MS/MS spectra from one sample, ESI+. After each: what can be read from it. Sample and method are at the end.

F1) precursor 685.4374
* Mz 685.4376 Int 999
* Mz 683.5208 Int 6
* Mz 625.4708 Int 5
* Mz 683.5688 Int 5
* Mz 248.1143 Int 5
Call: Ion formula C42H63NaO4P+; adduct and structure open. Another ion of the same compound would help confirm this. It comes off at 7.9 min.

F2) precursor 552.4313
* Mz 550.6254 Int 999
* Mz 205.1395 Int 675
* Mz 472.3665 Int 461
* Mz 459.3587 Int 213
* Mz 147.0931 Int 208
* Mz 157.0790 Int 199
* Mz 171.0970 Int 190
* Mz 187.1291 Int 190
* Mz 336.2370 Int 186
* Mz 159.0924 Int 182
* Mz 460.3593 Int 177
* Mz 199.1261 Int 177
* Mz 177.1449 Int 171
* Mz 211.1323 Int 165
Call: No annotation. It comes off at 8.3 min.

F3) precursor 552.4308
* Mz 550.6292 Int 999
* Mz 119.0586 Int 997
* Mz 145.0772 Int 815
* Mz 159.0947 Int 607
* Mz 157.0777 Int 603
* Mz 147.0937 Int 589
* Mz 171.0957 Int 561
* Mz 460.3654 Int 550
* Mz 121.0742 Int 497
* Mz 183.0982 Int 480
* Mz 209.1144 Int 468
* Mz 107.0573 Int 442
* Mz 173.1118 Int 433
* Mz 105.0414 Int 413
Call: Unknown. It comes off at 7.6 min.

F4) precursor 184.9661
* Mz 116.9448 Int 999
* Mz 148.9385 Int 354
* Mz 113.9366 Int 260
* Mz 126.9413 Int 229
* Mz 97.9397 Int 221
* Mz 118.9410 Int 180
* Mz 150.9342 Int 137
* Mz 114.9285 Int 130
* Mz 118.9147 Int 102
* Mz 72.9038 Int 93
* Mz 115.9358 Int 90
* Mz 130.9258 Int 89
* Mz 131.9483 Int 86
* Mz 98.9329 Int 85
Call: Likely inorganic or metal-containing ion. It comes off at 9.8 min.

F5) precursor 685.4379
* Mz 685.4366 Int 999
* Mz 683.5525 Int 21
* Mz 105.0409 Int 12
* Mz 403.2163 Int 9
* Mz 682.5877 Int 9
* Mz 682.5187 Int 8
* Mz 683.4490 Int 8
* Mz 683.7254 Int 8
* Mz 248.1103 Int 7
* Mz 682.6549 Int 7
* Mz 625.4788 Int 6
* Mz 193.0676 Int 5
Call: Ion formula C42H63NaO4P+; adduct and structure open. Another ion of the same compound would help confirm this. It comes off at 7.9 min.

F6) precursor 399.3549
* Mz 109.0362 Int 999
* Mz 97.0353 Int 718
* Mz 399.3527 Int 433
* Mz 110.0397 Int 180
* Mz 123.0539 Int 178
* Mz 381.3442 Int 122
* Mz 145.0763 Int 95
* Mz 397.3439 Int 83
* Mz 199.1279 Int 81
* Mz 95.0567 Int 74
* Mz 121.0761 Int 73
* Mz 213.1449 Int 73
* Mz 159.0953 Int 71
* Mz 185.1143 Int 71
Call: Precursor loses H2O to 381.3442. Low-mass fragments fit 145.0763 C9H9N2+, 121.0761 C7H9N2+. It comes off at 7.2 min.

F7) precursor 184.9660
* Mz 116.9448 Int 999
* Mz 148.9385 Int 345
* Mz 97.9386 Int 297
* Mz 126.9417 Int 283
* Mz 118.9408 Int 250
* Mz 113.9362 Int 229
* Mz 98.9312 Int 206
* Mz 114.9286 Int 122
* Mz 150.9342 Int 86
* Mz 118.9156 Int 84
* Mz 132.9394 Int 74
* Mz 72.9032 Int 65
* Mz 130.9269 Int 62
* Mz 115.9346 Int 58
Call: Likely inorganic or metal-containing ion. It comes off at 9.8 min.

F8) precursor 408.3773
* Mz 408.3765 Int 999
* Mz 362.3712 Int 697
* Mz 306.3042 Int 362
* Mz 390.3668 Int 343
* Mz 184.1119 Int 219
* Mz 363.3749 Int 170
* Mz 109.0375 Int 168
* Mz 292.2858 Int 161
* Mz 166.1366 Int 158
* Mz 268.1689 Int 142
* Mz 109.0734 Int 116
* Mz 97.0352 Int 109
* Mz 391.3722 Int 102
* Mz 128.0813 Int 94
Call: Precursor loses H2O to 390.3668, CH2O2 to 362.3712. Low-mass fragments fit 128.0813 C5H10N3O+. It comes off at 6.9 min.

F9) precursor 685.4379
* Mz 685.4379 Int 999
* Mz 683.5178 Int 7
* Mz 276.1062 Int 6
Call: Ion formula C42H63NaO4P+; adduct and structure open. Another ion of the same compound would help confirm this. It comes off at 7.9 min.

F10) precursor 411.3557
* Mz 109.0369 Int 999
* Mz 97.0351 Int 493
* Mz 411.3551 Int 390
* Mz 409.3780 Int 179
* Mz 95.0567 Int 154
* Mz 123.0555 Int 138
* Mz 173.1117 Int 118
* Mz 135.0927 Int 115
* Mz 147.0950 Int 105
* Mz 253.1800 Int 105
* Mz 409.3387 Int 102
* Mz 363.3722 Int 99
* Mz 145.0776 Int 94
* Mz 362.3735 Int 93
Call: Low-mass fragments fit 123.0555 C6H7N2O+. It comes off at 7.0 min.

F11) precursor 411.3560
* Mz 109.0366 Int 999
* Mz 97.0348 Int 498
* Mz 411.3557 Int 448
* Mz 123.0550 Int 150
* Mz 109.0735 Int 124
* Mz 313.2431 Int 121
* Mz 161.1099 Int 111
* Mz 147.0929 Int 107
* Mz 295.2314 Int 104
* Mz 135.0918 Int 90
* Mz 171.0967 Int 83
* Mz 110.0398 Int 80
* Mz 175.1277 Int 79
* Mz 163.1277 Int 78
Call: Low-mass fragments fit 135.0918 C8H11N2+, 123.0550 C6H7N2O+. It comes off at 7.0 min.

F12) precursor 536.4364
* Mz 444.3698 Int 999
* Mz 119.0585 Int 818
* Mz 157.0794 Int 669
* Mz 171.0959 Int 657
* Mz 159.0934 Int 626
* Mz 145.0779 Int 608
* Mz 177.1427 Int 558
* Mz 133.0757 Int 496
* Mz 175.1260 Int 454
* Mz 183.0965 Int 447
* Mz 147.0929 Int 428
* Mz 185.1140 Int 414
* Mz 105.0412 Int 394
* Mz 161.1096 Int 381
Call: Low-mass fragments fit 133.0757 C8H9N2+. It comes off at 9.3 min.

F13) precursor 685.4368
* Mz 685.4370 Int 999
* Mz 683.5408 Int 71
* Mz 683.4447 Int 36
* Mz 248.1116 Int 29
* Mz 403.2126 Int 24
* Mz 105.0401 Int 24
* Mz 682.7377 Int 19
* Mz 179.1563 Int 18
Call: Ion formula C42H63NaO4P+; adduct and structure open. Another ion of the same compound would help confirm this. It comes off at 7.9 min.

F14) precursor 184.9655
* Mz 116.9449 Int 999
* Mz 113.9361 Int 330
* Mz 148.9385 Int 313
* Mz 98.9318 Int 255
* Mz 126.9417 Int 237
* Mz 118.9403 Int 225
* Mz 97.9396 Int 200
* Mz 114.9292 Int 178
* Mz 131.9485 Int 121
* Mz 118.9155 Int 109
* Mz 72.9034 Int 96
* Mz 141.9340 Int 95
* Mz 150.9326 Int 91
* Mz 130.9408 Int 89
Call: Likely inorganic or metal-containing ion. It comes off at 9.9 min.

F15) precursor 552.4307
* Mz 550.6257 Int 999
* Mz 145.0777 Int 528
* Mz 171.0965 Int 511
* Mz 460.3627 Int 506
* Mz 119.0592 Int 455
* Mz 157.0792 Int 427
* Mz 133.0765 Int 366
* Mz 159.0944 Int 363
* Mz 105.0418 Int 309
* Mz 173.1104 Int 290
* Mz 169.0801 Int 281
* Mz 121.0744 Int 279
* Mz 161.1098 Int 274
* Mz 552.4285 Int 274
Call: Low-mass fragments fit 133.0765 C8H9N2+. It comes off at 7.5 min.

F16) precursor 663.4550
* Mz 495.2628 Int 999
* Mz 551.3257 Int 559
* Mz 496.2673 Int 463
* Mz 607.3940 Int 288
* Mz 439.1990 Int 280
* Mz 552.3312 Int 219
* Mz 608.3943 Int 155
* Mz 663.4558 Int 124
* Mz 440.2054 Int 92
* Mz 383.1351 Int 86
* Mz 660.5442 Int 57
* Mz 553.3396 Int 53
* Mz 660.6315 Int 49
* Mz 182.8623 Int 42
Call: Ion formula C42H64O4P+; adduct and structure open. A better scan would help confirm this. It comes off at 7.9 min.

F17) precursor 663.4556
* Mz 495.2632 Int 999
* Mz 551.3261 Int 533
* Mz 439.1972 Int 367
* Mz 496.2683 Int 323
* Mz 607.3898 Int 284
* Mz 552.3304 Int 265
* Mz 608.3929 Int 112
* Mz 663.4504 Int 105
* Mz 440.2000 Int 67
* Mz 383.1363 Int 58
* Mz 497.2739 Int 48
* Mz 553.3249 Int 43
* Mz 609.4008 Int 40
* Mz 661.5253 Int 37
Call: Ion formula C42H64O4P+; adduct and structure open. A better scan would help confirm this. It comes off at 8.0 min.

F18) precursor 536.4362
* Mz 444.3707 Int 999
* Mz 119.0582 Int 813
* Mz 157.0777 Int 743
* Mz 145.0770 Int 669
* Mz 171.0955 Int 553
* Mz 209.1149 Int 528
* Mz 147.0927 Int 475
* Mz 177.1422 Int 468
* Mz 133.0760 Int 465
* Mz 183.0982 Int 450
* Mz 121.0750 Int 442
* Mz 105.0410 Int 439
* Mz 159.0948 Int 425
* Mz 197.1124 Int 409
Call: Low-mass fragments fit 133.0760 C8H9N2+. It comes off at 9.3 min.

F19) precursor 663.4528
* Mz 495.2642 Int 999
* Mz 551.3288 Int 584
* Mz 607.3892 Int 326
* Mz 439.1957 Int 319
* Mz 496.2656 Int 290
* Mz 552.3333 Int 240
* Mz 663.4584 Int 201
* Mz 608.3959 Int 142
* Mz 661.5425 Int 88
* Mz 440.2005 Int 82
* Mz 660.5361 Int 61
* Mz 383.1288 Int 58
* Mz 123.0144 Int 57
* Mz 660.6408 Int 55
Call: [M+H]+ of C42H63O4P, probably Tris(2,4-di-tert-butylphenyl)phosphate, CC(C)(C)c1ccc(OP(=O)(Oc2ccc(C(C)(C)C)cc2C(C)(C)C)Oc2ccc(C(C)(C)C)cc2C(C)(C)C)c(C(C)(C)C)c1. Likely class: Organic phosphoric acids and derivatives. It comes off at 7.9 min.
Ranked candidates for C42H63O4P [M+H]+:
- Tris(2,4-di-tert-butylphenyl)phosphate, CC(C)(C)c1ccc(OP(=O)(Oc2ccc(C(C)(C)C)cc2C(C)(C)C)Oc2ccc(C(C)(C)C)cc2C(C)(C)C)c(C(C)(C)C)c1, p=0.83
- something else, p=0.17
Annotated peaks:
- 495.2642 C30H40O4P+
- 551.3288 C34H48O4P+
- 607.3892 C38H56O4P+ (loss of C4H8)
- 663.4584 precursor

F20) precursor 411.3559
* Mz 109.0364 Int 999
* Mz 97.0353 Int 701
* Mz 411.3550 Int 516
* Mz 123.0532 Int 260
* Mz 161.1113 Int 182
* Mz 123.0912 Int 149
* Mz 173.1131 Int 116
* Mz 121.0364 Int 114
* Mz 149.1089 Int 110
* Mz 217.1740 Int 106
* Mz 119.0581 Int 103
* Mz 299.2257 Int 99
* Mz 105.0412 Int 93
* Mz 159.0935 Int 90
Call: Low-mass fragments fit 123.0912 C7H11N2+. It comes off at 7.1 min.

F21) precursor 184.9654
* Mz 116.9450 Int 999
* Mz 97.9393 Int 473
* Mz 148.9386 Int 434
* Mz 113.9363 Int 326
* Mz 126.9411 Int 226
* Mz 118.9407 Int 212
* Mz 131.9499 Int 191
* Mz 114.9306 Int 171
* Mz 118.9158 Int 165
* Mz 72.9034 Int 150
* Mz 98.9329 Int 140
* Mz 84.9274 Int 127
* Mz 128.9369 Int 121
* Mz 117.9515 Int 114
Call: Likely inorganic or metal-containing ion. It comes off at 9.9 min.

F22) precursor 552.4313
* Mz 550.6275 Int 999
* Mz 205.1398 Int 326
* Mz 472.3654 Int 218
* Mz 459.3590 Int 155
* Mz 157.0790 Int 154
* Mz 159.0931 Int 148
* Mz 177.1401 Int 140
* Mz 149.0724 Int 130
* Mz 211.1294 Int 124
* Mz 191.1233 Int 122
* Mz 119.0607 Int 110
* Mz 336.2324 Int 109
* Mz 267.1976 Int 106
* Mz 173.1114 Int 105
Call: Low-mass fragments fit 119.0607 C7H7N2+. It comes off at 8.2 min.

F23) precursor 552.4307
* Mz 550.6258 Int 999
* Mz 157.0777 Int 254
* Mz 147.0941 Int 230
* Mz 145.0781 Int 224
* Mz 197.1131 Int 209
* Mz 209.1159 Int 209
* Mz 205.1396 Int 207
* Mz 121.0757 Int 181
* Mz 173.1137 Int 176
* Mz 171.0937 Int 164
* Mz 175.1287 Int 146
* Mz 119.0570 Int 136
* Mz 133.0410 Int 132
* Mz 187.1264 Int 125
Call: Low-mass fragments fit 121.0757 C7H9N2+. It comes off at 7.6 min.

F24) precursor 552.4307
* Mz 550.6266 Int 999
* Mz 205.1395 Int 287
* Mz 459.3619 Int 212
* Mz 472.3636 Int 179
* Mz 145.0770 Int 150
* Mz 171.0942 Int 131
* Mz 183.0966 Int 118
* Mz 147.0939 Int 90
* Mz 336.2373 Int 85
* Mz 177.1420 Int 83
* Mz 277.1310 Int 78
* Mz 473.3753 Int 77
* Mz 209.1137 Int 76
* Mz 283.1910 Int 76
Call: Unassigned. It comes off at 8.2 min.

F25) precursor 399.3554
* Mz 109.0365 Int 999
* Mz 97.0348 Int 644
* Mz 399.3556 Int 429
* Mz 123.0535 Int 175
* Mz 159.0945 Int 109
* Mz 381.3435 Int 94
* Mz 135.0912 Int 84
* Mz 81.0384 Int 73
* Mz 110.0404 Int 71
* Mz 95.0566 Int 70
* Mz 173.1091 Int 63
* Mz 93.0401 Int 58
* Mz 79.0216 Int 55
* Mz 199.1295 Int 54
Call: Low-mass fragments fit 135.0912 C8H11N2+. It comes off at 7.2 min.

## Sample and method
Sample origin: Moorena bouillonii
MS platform: impact HD
Sample: latitude and longitude as deposited: 13.44 N, 144.64 E; shrimp association: shrimp; material: cyanobacterial biomass; extract: dichloromethane-methanol (2:1); setting: Guam
Dataset: Moorena bouillonii extracts
MassIVE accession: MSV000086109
